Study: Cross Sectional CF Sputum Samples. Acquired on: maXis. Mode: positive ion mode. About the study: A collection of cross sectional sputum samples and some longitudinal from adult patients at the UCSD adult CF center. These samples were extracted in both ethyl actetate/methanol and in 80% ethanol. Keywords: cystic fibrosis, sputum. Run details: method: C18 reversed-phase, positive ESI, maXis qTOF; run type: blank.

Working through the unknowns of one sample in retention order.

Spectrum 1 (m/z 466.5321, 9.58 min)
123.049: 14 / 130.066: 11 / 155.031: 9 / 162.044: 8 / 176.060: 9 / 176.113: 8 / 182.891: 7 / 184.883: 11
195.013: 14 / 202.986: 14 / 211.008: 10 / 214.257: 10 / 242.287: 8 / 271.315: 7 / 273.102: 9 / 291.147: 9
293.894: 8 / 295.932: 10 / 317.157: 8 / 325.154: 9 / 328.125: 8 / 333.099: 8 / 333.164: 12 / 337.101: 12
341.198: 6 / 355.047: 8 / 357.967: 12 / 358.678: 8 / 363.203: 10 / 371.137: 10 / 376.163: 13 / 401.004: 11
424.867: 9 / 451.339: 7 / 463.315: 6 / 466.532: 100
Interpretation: Ion formula probably C32H68N+. This scan alone may not settle the call. Some main peaks are unassigned, so the spectrum may be mixed.

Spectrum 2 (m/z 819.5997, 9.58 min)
86.098: 10 / 87.097: 10 / 125.004: 12 / 140.070: 10 C7H10NO2+ / 146.982: 15 / 183.211: 9 C13H27+ / 184.072: 100 / 197.229: 10
203.175: 8 C10H23N2O2+ / 290.259: 9 / 329.253: 10 / 330.264: 8 C18H36NO4+ / 342.871: 8 / 448.464: 8 / 463.216: 9 / 494.210: 10
523.862: 8 / 574.480: 9 / 615.015: 9 / 631.546: 10 / 632.555: 11 / 633.521: 10 / 635.527: 12 / 680.555: 9
718.826: 9 / 754.536: 12 C45H75N2O5P+• / 756.546: 9 / 757.529: 22 C44H74N2O6P+ loss of C3H10O / 759.527: 16 C45H76O7P+ loss of C2H8N2 / 760.637: 11 / 761.537: 9 / 762.486: 9
765.542: 9 / 816.577: 27 / 816.634: 9 / 817.585: 11
Interpretation: Tentatively the lipid SM 42:7;O3 (C47H83N2O7P, [M+H]+). Estimated probability 0.64.

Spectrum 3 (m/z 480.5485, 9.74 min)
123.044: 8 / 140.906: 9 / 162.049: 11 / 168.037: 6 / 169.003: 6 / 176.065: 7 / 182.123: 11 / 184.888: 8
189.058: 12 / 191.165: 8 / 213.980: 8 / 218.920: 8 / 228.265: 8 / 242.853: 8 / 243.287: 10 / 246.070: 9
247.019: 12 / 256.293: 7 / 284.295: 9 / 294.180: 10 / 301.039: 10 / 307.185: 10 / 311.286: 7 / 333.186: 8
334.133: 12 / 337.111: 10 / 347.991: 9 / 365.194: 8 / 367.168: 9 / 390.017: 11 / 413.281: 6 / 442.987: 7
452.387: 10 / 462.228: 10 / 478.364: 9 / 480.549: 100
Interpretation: Ion formula probably C33H70N+. This scan alone may not settle the call.

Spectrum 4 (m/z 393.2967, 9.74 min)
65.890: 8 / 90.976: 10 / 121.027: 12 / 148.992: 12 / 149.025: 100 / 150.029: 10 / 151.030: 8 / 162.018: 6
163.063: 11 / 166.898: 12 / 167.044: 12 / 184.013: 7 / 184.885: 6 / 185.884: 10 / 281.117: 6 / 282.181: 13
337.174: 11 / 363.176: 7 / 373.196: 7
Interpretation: Ion formula probably C22H42NaO4+. This scan alone may not settle the call.

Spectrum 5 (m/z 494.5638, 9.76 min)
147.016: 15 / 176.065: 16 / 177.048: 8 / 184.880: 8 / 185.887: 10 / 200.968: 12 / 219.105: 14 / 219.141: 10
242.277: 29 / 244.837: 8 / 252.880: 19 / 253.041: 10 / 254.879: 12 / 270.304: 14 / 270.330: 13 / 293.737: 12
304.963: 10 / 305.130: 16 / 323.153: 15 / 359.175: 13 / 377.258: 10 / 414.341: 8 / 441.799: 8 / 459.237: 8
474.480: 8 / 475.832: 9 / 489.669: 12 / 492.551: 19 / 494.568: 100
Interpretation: Ion formula probably C34H72N+. This scan alone may not settle the call. Some main peaks are unassigned, so the spectrum may be mixed.

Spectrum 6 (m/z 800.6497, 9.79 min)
61.075: 7 / 125.000: 6 C2H6O4P+ / 135.120: 6 / 138.117: 6 / 146.984: 11 C4H4O4P+ / 164.009: 12 / 184.074: 100 / 185.078: 17
186.081: 7 / 195.005: 8 C5H8O6P+ / 244.769: 7 / 260.948: 7 / 281.194: 6 / 295.973: 6 / 361.969: 6 / 420.327: 7 C29H42NO+
445.262: 6 / 455.280: 8 / 459.255: 10 / 489.247: 6 / 531.365: 7 / 537.509: 8 / 589.555: 6 C39H73O3+ / 607.358: 7
639.725: 6 / 683.500: 14 / 737.683: 6 / 738.560: 7 / 739.028: 6 / 742.565: 8 / 743.592: 6 C43H84O7P+ loss of C3H7N / 744.490: 10
786.462: 6 / 796.607: 6 / 797.619: 9 / 798.617: 6
Interpretation: Likely formula C46H90NO7P ([M+H]+, ion C46H91NO7P+). Likely class: Glycerophospholipids. Estimated probability 0.74.

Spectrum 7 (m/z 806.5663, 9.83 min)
86.096: 11 C5H12N+ / 103.085: 8 / 125.030: 8 / 133.082: 7 / 146.980: 21 / 157.100: 7 / 164.992: 6 / 178.142: 6
184.073: 100 / 184.116: 6 / 207.996: 13 / 208.018: 7 / 264.240: 6 / 270.219: 6 / 301.222: 6 / 317.308: 8
318.325: 6 / 330.282: 8 / 361.264: 9 / 400.729: 6 / 404.734: 6 / 424.916: 6 / 445.828: 6 / 561.453: 6 C35H61O5+
605.003: 6 / 625.516: 13 / 626.305: 7 / 627.512: 9 / 742.582: 11 / 747.479: 6 / 748.494: 9 C42H71NO8P+ loss of C4H10 / 749.513: 13 C43H74O8P+ loss of C3H7N
750.201: 6 / 759.513: 7 / 766.536: 6 C43H77NO8P+ loss of C3H4 / 806.560: 22 C46H81NO8P+ (precursor)
Interpretation: Likely formula C46H80NO8P ([M+H]+, ion C46H81NO8P+). Likely class: Glycerophospholipids. Estimated probability 0.74.

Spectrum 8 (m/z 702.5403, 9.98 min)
55.019: 11 C3H3O+ / 87.050: 13 / 87.975: 12 / 97.062: 12 / 99.089: 10 / 115.072: 11 / 138.914: 10 / 149.133: 12 C11H17+
158.956: 14 / 160.038: 9 C9H6NO2+ / 166.103: 11 / 180.153: 10 / 184.073: 100 / 184.888: 9 / 185.895: 12 / 197.989: 12
209.192: 13 / 223.069: 9 / 227.197: 9 / 233.172: 10 / 243.938: 9 / 259.216: 10 / 269.001: 10 / 299.052: 9
306.270: 10 / 339.290: 33 C21H39O3+ / 340.291: 22 / 349.216: 10 / 356.903: 9 / 364.264: 9 C25H34NO+ / 409.793: 10 / 417.251: 11
421.240: 9 / 422.837: 9 / 438.294: 9 / 586.330: 10
Interpretation: Ion formula probably C39H77NO7P+. Likely class: Glycerophospholipids. Estimated probability 0.57.

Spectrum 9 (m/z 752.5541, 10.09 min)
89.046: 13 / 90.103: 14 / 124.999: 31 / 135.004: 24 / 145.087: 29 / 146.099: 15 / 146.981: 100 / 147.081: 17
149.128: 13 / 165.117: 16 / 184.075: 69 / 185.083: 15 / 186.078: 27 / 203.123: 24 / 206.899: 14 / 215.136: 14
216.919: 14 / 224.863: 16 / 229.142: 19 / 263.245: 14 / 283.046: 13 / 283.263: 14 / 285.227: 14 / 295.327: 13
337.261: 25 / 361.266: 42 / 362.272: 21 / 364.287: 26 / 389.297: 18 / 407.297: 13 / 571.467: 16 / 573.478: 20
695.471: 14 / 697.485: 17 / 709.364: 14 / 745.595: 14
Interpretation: Ion formula probably C43H79NO7P+. This scan alone may not settle the call.

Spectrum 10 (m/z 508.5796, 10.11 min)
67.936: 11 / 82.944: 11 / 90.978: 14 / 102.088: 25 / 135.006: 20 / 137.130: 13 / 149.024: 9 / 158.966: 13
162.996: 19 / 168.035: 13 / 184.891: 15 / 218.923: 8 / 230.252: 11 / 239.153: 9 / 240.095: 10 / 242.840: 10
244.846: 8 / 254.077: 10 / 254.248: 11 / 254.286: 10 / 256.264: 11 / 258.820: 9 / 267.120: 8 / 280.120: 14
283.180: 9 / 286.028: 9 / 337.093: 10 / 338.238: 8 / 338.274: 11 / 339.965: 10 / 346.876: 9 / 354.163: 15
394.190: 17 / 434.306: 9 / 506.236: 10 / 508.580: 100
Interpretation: Ion formula probably C35H74N+. This scan alone may not settle the call. Some main peaks are unassigned, so the spectrum may be mixed.

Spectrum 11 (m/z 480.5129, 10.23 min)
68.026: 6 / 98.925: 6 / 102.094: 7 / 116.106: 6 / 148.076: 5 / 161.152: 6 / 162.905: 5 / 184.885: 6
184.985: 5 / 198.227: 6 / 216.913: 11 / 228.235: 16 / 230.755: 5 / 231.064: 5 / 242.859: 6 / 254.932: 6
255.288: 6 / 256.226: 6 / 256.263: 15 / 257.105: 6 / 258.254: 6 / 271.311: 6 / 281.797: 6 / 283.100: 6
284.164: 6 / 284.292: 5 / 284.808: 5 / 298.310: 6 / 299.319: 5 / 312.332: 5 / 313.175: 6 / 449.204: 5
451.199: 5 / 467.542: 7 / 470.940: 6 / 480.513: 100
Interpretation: Ion formula probably C32H66NO+. This scan alone may not settle the call.

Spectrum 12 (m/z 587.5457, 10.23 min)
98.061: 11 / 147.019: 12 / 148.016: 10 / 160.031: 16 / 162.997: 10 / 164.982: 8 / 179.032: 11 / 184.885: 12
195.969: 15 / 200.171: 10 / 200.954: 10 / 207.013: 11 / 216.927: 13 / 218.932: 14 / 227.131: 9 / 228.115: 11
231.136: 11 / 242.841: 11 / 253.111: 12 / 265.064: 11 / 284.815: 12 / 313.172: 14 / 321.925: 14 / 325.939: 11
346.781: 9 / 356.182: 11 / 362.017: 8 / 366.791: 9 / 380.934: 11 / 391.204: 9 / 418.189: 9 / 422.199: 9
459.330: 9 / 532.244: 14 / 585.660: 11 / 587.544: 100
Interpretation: Ion formula probably C36H72N2NaO2+. Another ion of the same compound would help confirm this.

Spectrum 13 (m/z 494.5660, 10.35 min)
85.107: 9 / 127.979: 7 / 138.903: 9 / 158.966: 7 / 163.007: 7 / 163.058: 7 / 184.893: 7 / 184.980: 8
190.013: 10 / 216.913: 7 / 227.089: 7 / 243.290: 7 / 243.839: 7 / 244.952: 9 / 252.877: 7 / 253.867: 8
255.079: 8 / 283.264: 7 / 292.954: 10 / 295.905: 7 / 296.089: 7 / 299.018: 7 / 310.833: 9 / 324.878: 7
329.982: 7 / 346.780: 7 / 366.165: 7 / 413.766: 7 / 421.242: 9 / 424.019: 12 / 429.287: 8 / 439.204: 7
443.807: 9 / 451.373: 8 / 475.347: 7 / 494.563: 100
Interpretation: Ion formula probably C34H72N+. This scan alone may not settle the call.

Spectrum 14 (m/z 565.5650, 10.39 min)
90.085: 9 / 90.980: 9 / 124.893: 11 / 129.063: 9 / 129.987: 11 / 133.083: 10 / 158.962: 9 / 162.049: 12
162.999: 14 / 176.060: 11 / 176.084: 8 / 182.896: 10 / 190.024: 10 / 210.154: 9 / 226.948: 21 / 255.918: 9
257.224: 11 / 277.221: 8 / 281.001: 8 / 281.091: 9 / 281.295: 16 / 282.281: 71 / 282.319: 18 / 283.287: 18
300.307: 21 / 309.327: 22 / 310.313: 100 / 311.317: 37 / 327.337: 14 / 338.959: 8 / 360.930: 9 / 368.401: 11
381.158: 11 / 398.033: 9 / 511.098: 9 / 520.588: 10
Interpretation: Ion formula C36H73N2O2+; adduct and structure open. This scan alone may not settle the call.

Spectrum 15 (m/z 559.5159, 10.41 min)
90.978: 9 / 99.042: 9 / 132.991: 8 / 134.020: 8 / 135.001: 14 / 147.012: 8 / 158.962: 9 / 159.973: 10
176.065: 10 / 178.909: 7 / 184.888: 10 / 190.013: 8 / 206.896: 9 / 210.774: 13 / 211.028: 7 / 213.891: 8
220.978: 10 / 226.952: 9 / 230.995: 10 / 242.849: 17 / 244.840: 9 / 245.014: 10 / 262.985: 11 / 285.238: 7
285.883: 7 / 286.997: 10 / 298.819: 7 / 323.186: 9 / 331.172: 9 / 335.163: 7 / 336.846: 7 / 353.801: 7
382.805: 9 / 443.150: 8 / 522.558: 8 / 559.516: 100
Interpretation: Ion formula probably C34H68N2NaO2+. Another ion of the same compound would help confirm this.

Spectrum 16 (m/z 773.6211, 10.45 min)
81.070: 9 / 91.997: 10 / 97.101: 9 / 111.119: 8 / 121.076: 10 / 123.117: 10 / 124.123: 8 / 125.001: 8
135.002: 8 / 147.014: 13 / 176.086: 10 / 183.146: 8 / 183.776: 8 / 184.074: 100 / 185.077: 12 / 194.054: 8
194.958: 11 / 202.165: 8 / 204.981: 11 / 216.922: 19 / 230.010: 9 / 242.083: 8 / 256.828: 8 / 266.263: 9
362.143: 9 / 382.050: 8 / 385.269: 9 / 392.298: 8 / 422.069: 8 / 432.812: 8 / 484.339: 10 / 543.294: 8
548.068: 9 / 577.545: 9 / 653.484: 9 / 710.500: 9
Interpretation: Small ions: 123.117 C9H15+, 97.101 C7H13+, 81.070 C6H9+. No formula scored well. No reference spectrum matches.
